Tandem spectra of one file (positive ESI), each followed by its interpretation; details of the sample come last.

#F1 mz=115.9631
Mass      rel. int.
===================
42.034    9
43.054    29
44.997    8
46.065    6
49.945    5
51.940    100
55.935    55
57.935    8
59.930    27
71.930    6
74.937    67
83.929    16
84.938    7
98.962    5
Reads as inorganic or metal-containing ion. (p = 0.80). Retention time: 924 s.

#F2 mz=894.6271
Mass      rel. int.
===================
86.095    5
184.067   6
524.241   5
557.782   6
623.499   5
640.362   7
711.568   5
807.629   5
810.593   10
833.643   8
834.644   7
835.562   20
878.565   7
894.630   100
By mass alone: 86.095 C5H12N+. Commonly read as 86.095 (leucine or isoleucine immonium), though other structures fit. Retention time: 924 s.

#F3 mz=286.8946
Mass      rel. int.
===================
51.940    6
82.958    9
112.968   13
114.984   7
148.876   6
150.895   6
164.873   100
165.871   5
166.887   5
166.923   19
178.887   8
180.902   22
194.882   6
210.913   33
Reads as inorganic or metal-containing ion. (p = 0.80). Retention time: 929 s.

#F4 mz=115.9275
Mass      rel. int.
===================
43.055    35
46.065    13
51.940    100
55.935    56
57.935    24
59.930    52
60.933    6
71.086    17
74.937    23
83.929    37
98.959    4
Reads as inorganic or metal-containing ion. (p = 0.80). Retention time: 929 s.

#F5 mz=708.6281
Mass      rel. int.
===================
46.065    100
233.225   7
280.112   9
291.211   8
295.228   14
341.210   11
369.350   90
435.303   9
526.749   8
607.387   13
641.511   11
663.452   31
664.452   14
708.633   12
Best ion formula, uncertain: C47H82NO3+. (p = 0.57). Retention time: 930 s.
Assigned peaks: 233.225 = C17H29+; 291.211 = C22H27+; 295.228 = C18H31O3+; 341.210 = C22H29O3+; 369.350 = C27H45+; 708.633 = precursor

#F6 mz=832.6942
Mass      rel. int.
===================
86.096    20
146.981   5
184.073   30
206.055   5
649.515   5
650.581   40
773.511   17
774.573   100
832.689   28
Best ion formula, uncertain: C47H96N2O7P+. What was isolated is the M+1 isotope of that ion. Retention time: 931 s.

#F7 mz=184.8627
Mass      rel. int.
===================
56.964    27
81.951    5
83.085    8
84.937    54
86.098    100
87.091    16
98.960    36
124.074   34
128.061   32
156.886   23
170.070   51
No confident match or formula. Retention time: 931 s.

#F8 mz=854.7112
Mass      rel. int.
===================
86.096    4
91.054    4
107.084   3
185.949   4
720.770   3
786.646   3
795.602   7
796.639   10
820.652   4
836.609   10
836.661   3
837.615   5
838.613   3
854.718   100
Losses from the precursor: C5H8 to 786.646. By mass alone: 86.096 C5H12N+. Commonly read as 86.096 (leucine or isoleucine immonium), though other structures fit. Retention time: 932 s.

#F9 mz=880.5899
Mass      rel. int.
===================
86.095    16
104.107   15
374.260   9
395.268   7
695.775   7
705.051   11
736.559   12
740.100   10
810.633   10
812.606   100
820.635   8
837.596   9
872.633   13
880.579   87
By mass alone: 104.107 C5H14NO+, 86.095 C5H12N+. Commonly read as 104.107 (choline), 86.095 (leucine or isoleucine immonium), though other structures fit. Retention time: 933 s.

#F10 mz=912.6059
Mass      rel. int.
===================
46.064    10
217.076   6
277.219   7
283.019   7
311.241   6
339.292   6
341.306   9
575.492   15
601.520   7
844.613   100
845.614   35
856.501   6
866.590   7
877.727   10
By mass alone: 46.064 C2H8N+. Retention time: 935 s.

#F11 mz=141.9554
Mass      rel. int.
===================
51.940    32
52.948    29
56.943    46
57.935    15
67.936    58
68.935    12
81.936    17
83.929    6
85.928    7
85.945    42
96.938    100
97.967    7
Reads as inorganic or metal-containing ion. (p = 0.80). Retention time: 937 s.

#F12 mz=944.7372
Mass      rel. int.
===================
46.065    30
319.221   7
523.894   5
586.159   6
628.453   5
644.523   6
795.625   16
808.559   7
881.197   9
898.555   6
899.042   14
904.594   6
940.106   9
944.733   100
By mass alone: 46.065 C2H8N+. Retention time: 939 s.

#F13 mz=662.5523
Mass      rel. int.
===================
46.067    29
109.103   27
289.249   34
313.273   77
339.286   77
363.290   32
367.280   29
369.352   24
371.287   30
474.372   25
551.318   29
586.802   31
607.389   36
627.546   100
Not annotated. Retention time: 942 s.

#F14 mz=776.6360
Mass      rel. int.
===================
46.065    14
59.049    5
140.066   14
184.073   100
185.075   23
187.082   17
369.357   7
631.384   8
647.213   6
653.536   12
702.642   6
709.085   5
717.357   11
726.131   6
By mass alone: 59.049 C3H7O+, 46.065 C2H8N+. Retention time: 942 s.

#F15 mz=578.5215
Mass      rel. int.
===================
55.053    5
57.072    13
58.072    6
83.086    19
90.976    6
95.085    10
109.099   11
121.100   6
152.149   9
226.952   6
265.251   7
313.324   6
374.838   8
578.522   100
By mass alone: 95.085 C7H11+, 83.086 C6H11+, 55.053 C4H7+. Retention time: 945 s.

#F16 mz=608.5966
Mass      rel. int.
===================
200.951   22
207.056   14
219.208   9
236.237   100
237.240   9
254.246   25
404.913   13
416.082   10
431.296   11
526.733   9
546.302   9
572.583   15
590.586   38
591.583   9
Probably Cer 39:1;O2, C39H77NO3, as [M+H]+. (p = 0.74). Retention time: 951 s.
Assigned peaks: 236.237 = C16H30N+; 254.246 = C16H32NO+; 590.586 = C39H76NO2+ (loss of H2O)

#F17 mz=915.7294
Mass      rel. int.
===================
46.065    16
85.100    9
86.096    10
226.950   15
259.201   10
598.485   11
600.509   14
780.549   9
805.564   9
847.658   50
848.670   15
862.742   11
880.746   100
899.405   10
By mass alone: 86.096 C5H12N+, 85.100 C6H13+, 46.065 C2H8N+. Retention time: 952 s.

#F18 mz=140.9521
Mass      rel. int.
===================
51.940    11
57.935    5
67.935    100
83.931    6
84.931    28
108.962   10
Reads as inorganic or metal-containing ion. (p = 0.80). Retention time: 953 s.

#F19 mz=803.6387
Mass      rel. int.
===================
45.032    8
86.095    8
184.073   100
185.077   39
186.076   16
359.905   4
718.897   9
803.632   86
By mass alone: 86.095 C5H12N+, 45.032 C2H5O+. Retention time: 953 s.

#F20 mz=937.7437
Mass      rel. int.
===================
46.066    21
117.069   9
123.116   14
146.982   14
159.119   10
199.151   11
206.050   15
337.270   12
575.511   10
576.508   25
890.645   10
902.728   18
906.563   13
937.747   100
By mass alone: 123.116 C9H15+, 46.066 C2H8N+. Retention time: 954 s.

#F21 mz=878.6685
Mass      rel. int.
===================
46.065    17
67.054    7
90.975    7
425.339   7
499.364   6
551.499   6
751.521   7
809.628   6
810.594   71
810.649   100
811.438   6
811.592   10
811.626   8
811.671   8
By mass alone: 67.054 C5H7+, 46.065 C2H8N+. Retention time: 956 s.

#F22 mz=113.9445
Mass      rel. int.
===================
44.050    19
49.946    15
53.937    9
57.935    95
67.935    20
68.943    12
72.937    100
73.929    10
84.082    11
Reads as inorganic or metal-containing ion. (p = 0.80). Retention time: 961 s.

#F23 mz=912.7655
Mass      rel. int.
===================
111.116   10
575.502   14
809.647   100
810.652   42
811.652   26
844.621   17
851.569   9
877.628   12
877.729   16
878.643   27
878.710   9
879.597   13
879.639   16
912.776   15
Losses from the precursor: H2O + NH3 to 877.729. By mass alone: 111.116 C8H15+. Retention time: 965 s.

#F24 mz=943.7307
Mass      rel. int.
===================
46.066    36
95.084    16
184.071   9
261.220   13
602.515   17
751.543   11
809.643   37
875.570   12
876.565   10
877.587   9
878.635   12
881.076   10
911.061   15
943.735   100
By mass alone: 46.066 C2H8N+. Retention time: 966 s.

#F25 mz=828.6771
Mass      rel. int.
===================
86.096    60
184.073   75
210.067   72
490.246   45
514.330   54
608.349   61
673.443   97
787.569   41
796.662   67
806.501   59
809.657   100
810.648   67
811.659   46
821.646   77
By mass alone: 86.096 C5H12N+. Retention time: 967 s.

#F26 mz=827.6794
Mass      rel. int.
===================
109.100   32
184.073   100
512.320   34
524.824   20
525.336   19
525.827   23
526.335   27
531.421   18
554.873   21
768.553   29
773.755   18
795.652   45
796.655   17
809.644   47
Losses from the precursor: CH4O to 795.652. Retention time: 969 s.

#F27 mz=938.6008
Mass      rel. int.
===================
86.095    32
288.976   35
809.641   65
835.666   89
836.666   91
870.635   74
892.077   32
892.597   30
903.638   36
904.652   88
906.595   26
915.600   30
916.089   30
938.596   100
Losses from the precursor: CH2O2 to 892.597. Retention time: 970 s.

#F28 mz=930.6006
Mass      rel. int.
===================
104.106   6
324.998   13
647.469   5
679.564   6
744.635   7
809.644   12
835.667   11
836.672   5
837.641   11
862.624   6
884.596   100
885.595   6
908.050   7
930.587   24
Losses from the precursor: CH2O2 to 884.596. By mass alone: 104.106 C5H14NO+. Retention time: 971 s.

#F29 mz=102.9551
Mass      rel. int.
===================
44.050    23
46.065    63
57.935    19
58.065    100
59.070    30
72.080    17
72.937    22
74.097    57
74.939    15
Unassigned. Retention time: 972 s.

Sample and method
Organism or sample type: Homo sapiens
MS platform: 6545 Q-TOF LC/MS
Study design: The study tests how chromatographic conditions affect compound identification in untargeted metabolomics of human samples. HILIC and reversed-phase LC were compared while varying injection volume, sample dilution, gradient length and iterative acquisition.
Sample metadata: method: reversed-phase LC; dose: 5 uL injection
Title: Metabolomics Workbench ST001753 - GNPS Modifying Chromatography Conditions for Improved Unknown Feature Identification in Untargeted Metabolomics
